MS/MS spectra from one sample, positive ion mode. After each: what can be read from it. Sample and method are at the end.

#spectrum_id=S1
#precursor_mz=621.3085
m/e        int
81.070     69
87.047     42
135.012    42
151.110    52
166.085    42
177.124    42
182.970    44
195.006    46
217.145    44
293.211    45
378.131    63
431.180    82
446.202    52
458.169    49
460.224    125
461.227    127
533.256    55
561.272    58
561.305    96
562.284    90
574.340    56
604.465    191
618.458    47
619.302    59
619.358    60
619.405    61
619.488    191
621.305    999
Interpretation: Tentative composition C37H41N4O5+. A better scan would help confirm this. Retention time: 694 s.

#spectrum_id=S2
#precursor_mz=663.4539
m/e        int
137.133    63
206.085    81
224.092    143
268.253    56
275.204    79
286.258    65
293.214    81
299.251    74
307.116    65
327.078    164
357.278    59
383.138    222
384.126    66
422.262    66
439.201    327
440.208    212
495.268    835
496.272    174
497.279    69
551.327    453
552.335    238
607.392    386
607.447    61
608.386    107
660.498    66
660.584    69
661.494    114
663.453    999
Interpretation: Losses from the precursor: C4H8 to 607.392. Main product ions: 607.392 C38H56O4P+, 551.327 C34H48O4P+, 439.201 C26H32O4P+. Composition C42H64O4P+; not identified further. Estimated probability 0.99. Retention time: 698 s.

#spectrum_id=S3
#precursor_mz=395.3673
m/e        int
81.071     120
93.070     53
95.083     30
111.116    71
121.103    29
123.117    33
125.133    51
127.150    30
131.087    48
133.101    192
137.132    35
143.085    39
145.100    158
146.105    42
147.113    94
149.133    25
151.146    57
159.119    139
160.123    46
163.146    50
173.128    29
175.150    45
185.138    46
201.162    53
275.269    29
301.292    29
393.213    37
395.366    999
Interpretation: Main product ions: 145.100 C11H13+, 133.101 C10H13+, 125.133 C9H17+, 111.116 C8H15+, 93.070 C7H9+, 81.071 C6H9+. Tentative composition C29H47+. Retention time: 692 s.

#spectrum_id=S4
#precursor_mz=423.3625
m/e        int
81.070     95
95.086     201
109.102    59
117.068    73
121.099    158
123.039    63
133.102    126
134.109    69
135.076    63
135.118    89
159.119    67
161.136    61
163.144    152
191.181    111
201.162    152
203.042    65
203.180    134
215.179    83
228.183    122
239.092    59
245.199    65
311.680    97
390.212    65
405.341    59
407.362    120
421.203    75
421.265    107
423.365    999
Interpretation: By mass alone: 163.144 C7H19N2O2+, 109.102 C8H13+, 95.086 C7H11+, 81.070 C6H9+. No formula scored well. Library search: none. Retention time: 693 s.

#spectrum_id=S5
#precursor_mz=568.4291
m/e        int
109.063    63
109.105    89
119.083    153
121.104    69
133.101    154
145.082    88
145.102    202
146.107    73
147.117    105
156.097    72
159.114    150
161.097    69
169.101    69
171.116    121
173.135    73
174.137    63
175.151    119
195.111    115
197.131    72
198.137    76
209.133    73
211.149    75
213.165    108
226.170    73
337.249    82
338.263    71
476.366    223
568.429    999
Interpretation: By mass alone: 169.101 C13H13+, 147.117 C11H15+, 145.102 C11H13+, 133.101 C10H13+. No formula scored well. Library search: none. Retention time: 693 s.

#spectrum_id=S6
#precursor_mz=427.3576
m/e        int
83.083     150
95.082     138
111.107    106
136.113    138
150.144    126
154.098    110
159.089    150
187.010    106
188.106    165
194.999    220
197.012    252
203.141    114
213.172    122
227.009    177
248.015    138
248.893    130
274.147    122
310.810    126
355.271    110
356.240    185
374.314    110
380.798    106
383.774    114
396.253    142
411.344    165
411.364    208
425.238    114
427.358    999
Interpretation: Tentative composition C29H47O2+. A better scan would help confirm this. Much of the strong signal is not assigned to this ion. Retention time: 697 s.

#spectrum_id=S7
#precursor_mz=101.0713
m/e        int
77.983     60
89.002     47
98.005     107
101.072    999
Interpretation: Tentative composition C4H9N2O+. A better scan would help confirm this. Retention time: 701 s.

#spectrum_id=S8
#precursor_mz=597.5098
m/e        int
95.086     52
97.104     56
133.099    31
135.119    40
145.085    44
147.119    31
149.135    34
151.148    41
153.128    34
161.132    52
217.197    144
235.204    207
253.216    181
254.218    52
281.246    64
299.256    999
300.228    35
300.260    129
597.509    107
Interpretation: Main product ions: 299.256 C18H35O3+, 281.246 C18H33O2+, 253.216 C16H29O2+, 235.204 C16H27O+, 161.132 C12H17+, 95.086 C7H11+. Tentative composition C36H69O6+. Estimated probability 0.81. Retention time: 697 s.

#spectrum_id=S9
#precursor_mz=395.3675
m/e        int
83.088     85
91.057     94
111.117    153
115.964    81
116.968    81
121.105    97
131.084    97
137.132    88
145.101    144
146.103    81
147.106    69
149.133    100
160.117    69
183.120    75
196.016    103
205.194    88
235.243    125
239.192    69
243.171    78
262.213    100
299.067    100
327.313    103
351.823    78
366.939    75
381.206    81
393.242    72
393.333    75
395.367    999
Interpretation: Tentative composition C29H47+. A better scan would help confirm this. Retention time: 695 s.

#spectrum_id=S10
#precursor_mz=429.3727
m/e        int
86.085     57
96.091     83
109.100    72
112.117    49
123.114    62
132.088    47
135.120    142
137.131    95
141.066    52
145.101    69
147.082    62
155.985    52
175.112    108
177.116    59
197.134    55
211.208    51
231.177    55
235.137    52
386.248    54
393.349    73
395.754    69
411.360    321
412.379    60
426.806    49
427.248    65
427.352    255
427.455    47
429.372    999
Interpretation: Assigned ions: 411.360 C29H47O+, 393.349 C29H45+, 175.112 C12H15O+, 145.101 C11H13+. Composition C29H49O2+; not identified further. Retention time: 698 s.

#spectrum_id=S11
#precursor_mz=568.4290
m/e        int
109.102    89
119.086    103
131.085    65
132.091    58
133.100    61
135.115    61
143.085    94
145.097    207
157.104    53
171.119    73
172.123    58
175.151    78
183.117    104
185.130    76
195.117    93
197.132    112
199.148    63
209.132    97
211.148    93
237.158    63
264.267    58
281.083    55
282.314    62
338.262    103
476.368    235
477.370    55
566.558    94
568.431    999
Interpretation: By mass alone: 145.097 C6H13N2O2+, 143.085 C11H11+, 131.085 C10H11+. No formula scored well. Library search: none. Retention time: 691 s.

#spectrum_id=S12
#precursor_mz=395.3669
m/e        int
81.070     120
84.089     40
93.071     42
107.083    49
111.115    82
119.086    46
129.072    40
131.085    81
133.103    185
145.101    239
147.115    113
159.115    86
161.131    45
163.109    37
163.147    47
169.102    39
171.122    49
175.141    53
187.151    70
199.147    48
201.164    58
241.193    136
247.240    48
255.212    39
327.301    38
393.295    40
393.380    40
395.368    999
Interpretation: Fragments: 201.164 C15H21+, 145.101 C11H13+, 131.085 C10H11+, 81.070 C6H9+. Tentative composition C29H47+. Retention time: 693 s.

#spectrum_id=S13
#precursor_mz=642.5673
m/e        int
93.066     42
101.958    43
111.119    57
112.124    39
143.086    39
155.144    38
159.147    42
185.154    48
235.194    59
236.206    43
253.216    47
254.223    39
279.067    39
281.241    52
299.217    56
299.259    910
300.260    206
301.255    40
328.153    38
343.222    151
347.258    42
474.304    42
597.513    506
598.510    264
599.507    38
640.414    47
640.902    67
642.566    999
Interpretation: Tentative composition C38H76NO6+. A better scan would help confirm this. Retention time: 698 s.

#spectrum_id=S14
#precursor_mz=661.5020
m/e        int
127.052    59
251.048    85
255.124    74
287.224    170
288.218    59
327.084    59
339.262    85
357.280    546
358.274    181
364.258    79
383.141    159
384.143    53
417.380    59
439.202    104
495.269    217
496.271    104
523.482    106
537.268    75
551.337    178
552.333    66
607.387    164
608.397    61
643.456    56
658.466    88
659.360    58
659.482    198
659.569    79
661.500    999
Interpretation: No formula scored well. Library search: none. Retention time: 687 s.

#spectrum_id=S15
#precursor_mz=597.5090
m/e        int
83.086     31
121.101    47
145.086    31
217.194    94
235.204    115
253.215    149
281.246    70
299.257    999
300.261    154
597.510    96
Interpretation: Tentative composition C36H69O6+. Estimated probability 0.81. Retention time: 700 s.

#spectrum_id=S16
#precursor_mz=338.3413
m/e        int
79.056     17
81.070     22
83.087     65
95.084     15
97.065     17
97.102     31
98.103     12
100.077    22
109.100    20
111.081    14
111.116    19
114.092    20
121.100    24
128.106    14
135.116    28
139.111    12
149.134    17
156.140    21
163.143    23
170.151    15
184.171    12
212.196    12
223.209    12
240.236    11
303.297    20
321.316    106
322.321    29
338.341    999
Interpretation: Composition C22H44NO+; not identified further. A better scan would help confirm this. Retention time: 691 s.

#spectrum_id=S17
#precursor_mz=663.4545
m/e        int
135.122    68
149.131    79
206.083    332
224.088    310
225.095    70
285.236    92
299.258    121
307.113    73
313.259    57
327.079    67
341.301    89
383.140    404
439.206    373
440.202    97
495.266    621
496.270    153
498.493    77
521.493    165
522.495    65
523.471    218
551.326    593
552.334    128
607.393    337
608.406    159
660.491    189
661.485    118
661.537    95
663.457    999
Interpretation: Losses from the precursor: C4H8 to 607.393. No formula scored well. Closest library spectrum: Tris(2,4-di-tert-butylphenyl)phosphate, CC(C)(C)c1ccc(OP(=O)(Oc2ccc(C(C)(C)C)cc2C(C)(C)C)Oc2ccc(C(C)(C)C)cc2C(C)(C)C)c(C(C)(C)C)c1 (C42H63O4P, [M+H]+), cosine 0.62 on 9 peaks; too weak to name it. Retention time: 696 s.

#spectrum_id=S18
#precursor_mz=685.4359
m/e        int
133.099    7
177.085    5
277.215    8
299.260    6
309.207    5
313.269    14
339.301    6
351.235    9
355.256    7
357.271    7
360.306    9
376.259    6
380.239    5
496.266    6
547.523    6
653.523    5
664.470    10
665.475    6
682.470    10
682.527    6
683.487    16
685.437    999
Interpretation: Composition C42H63NaO4P+; not identified further. Another ion of the same compound would help confirm this. Retention time: 694 s.

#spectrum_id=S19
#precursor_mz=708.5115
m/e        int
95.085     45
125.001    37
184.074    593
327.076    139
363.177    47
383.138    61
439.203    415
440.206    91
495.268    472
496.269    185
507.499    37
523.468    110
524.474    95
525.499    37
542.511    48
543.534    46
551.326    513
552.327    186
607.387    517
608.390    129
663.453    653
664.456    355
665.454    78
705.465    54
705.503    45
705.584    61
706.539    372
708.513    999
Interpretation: Losses from the precursor: C2H7N to 663.453. By mass alone: 95.085 C7H11+. No formula scored well. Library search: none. Retention time: 694 s.

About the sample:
Sample origin: Mus musculus
MS platform: maXis
Study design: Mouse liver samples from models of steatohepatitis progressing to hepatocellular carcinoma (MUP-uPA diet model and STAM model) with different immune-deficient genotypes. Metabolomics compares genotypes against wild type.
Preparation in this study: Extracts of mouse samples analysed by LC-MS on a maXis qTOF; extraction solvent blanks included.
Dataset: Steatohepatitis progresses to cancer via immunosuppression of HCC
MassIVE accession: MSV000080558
